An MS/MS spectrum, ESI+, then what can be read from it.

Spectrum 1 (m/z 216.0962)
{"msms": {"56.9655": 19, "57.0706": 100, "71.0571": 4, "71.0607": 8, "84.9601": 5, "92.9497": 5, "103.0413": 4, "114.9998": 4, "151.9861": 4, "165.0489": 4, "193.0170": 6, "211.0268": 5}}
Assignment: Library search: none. Formula: undetermined. By mass alone: 71.0607 C3H7N2+. RT 5.3 min.

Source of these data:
MS platform: Q Exactive Plus
Run details: state: OK; method: C18 reverse phase, positive mode, Q Exactive Plus; setting: city: Binger; extract: methanol/dichloromethane/ethyl acetate/acetonitrile 1:1:1:1; material: backyard soil
Dataset: Universtiy of Oklahoma USA soils 2019
